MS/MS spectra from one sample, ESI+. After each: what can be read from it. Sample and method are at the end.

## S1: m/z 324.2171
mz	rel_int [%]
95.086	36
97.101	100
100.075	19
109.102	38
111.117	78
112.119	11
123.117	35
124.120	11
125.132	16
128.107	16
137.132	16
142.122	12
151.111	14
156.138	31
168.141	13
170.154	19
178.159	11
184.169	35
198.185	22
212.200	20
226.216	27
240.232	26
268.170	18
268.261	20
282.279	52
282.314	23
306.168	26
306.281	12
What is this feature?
Ion formula probably C18H30NO4+. A better scan would help confirm this. Estimated probability 0.81. Eluted at 30.6 min.
Peak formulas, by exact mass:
- 240.232 C15H30NO+ (C3O3 lost)
- 226.216 C14H28NO+ (C4H2O3 lost)
- 212.200 C13H26NO+ (C5H4O3 lost)
- 198.185 C12H24NO+ (C6H6O3 lost)
- 184.169 C11H22NO+ (C7H8O3 lost)
- 178.159 C12H20N+ (C6H10O4 lost)
- 170.154 C10H20NO+ (C8H10O3 lost)
- 156.138 C9H18NO+ (C9H12O3 lost)
- 151.111 C10H15O+ (C8H15NO3 lost)
- 142.122 C8H16NO+ (C10H14O3 lost)
- 137.132 C10H17+ (C8H13NO4 lost)
- 128.107 C7H14NO+ (C11H16O3 lost)
- 125.132 C9H17+ (C9H13NO4 lost)
- 123.117 C9H15+
- 111.117 C8H15+
- 109.102 C8H13+
- 100.075 C5H10NO+
- 97.101 C7H13+
- 95.086 C7H11+

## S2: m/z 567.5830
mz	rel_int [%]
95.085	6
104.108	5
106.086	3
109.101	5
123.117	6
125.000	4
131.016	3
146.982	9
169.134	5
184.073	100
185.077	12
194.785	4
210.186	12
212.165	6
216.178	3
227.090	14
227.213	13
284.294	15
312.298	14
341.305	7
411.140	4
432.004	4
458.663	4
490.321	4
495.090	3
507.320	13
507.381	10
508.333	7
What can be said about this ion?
By mass alone: 123.117 C9H15+, 109.101 C8H13+, 104.108 C5H14NO+, 95.085 C7H11+. Eluted at 30.6 min.

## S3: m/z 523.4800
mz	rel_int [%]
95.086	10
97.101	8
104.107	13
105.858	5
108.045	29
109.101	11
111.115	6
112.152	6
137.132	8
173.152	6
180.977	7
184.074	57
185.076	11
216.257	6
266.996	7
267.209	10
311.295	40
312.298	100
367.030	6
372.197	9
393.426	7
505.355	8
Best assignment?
By mass alone: 137.132 C10H17+, 104.107 C5H14NO+, 97.101 C7H13+, 95.086 C7H11+. Eluted at 30.8 min.

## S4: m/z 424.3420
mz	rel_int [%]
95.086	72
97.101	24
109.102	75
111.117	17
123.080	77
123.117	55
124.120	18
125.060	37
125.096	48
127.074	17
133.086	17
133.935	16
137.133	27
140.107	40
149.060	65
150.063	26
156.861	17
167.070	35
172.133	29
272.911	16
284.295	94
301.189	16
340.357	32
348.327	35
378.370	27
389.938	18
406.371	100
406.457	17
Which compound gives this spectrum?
By mass alone: 137.133 C10H17+, 123.117 C9H15+, 111.117 C8H15+, 109.102 C8H13+, 97.101 C7H13+, 95.086 C7H11+. Eluted at 30.8 min.

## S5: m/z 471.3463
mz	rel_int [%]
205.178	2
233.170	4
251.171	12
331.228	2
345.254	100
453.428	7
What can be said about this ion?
Ion formula C30H47O4+; adduct and structure open. A better scan would help confirm this. Some main peaks are unassigned, so the spectrum may be mixed. Eluted at 30.9 min.

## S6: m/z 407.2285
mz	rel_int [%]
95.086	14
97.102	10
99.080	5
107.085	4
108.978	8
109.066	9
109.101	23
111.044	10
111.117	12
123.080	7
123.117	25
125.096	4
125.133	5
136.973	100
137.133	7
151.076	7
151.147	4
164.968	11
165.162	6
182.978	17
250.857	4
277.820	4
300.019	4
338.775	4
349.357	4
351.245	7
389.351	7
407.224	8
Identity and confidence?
By mass alone: 137.133 C10H17+, 125.133 C9H17+, 123.117 C9H15+, 111.117 C8H15+, 109.101 C8H13+, 109.066 C7H9O+, 97.102 C7H13+, 95.086 C7H11+. Eluted at 31.2 min.

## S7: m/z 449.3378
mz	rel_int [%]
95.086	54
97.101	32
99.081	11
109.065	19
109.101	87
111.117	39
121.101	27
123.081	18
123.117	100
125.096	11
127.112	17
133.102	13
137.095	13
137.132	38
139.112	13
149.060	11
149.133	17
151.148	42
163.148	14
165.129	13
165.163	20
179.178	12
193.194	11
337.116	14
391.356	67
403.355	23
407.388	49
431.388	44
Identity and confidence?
By mass alone: 165.129 C11H17O+, 151.148 C11H19+, 149.133 C11H17+, 137.132 C10H17+, 133.102 C10H13+, 123.117 C9H15+, 121.101 C9H13+, 111.117 C8H15+, 109.101 C8H13+, 97.101 C7H13+, 95.086 C7H11+. Eluted at 31.2 min.

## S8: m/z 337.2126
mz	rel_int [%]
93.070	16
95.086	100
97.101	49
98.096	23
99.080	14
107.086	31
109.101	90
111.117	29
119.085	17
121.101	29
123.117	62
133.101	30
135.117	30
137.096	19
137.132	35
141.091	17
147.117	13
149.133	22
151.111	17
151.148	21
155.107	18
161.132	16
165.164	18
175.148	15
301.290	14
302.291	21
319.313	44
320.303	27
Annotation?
By mass alone: 165.164 C12H21+, 161.132 C12H17+, 149.133 C11H17+, 147.117 C11H15+, 137.132 C10H17+, 135.117 C10H15+, 133.101 C10H13+, 123.117 C9H15+, 121.101 C9H13+, 119.085 C9H11+, 111.117 C8H15+, 109.101 C8H13+, 107.086 C8H11+, 98.096 C6H12N+, 97.101 C7H13+, 95.086 C7H11+, 93.070 C7H9+. Ranked ion formulas (unconfirmed): C18H29N2O4+ 0.14. Eluted at 31.3 min.

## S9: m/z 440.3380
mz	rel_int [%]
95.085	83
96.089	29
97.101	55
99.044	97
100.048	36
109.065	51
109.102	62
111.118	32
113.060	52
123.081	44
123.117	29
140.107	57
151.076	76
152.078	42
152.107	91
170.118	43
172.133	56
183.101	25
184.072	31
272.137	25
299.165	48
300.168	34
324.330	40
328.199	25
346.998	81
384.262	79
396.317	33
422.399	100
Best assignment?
By mass alone: 111.118 C8H15+, 109.102 C8H13+, 97.101 C7H13+, 95.085 C7H11+. Eluted at 31.3 min.

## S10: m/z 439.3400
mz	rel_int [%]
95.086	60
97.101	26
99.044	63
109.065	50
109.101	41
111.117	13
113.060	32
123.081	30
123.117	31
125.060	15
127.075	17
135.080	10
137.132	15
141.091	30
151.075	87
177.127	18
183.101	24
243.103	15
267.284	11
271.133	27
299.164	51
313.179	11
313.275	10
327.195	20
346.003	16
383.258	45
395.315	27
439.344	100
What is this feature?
By mass alone: 137.132 C10H17+, 123.117 C9H15+, 111.117 C8H15+, 109.101 C8H13+, 97.101 C7H13+, 95.086 C7H11+. Ranked ion formulas (unconfirmed): C26H47O5+ 0.21. Eluted at 31.3 min.

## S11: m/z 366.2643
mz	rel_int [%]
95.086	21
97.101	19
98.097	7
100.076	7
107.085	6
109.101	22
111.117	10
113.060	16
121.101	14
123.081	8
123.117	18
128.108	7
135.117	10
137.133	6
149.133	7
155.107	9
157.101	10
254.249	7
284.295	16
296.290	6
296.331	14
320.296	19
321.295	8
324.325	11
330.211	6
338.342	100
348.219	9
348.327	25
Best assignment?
By mass alone: 149.133 C11H17+, 137.133 C10H17+, 135.117 C10H15+, 123.117 C9H15+, 121.101 C9H13+, 111.117 C8H15+, 109.101 C8H13+, 107.085 C8H11+, 98.097 C6H12N+, 97.101 C7H13+, 95.086 C7H11+. Eluted at 31.4 min.

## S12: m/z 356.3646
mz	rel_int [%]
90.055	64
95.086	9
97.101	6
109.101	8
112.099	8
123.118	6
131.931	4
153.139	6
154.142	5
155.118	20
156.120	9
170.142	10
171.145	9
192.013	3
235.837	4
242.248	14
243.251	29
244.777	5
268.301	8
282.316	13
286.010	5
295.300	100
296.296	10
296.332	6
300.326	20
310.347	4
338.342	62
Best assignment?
By mass alone: 153.139 C9H17N2+, 123.118 C9H15+, 97.101 C7H13+, 95.086 C7H11+, 90.055 C3H8NO2+. Eluted at 31.4 min.

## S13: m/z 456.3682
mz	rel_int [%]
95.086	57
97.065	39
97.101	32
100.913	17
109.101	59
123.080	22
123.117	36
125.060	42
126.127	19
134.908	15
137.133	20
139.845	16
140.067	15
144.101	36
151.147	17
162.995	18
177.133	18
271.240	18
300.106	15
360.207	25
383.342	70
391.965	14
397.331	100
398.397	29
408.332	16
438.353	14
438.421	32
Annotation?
Ion formula probably C26H50NO5+. Estimated probability 0.82. Eluted at 31.5 min.
Peak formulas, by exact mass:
- 397.331 C24H45O4+ (C2H5NO lost)
- 151.147 C11H19+
- 144.101 C7H14NO2+
- 137.133 C10H17+
- 126.127 C8H16N+
- 125.060 C7H9O2+
- 123.117 C9H15+
- 123.080 C8H11O+
- 109.101 C8H13+
- 97.101 C7H13+
- 97.065 C6H9O+
- 95.086 C7H11+

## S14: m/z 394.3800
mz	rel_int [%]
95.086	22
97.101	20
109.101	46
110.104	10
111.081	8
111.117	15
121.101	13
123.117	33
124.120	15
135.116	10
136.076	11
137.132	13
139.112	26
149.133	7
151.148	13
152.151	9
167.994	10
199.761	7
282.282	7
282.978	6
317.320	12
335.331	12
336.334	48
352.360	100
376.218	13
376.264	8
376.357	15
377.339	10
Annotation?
By mass alone: 151.148 C11H19+, 149.133 C11H17+, 123.117 C9H15+, 121.101 C9H13+, 111.117 C8H15+, 109.101 C8H13+, 97.101 C7H13+, 95.086 C7H11+. Eluted at 31.6 min.

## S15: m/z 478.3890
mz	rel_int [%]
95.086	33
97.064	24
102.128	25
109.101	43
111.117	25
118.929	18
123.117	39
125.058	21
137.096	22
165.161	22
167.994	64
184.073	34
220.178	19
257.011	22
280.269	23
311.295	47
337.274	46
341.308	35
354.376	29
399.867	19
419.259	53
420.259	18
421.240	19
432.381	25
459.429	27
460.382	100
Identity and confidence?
Mass differences fit H2O to 460.382. By mass alone: 123.117 C9H15+, 111.117 C8H15+, 109.101 C8H13+, 102.128 C6H16N+, 95.086 C7H11+. Eluted at 31.6 min.

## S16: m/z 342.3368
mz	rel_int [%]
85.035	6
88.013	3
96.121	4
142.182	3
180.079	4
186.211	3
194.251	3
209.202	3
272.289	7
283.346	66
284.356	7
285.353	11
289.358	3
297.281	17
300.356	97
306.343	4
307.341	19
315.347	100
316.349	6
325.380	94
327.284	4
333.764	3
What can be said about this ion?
Ion formula C21H44NO2+; adduct and structure open. A better scan would help confirm this. Some main peaks are unassigned, so the spectrum may be mixed. Eluted at 31.7 min.

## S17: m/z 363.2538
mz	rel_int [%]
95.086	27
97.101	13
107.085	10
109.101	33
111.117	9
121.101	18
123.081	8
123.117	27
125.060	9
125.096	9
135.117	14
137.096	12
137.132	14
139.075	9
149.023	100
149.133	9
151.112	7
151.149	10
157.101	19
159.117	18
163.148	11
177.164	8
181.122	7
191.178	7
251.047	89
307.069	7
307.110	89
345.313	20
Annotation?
By mass alone: 163.148 C12H19+, 159.117 C12H15+, 157.101 C12H13+, 151.149 C11H19+, 149.133 C11H17+, 137.132 C10H17+, 135.117 C10H15+, 123.117 C9H15+, 121.101 C9H13+, 111.117 C8H15+, 109.101 C8H13+, 107.085 C8H11+, 97.101 C7H13+, 95.086 C7H11+. Eluted at 31.9 min.

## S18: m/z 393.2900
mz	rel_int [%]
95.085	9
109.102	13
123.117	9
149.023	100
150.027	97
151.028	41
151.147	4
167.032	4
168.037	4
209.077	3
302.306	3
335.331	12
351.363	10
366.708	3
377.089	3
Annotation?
By mass alone: 123.117 C9H15+, 109.102 C8H13+. Eluted at 31.9 min.

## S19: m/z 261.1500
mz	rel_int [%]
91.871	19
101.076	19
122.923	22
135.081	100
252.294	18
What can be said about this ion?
Ion formula probably C16H21O3+. A better scan would help confirm this. Estimated probability 0.76. Eluted at 31.9 min.
Peak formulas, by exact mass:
- 135.081 C9H11O+ (C7H10O2 lost)

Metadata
Organism: Mus musculus; MERS coronavirus
Mass spectrometer: LTQ Orbitrap Velos
Dose: 5x10^4 pfu
Time: day 2
Strain: C57BL/6J-hDPP4
Method: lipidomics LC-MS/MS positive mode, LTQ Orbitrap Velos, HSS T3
Treatment: icMERS-CoV MA1 infection, 5x10^4 pfu
Material: lung
Study: Mouse lung lipidome response to an icMERS coronavirus MM001
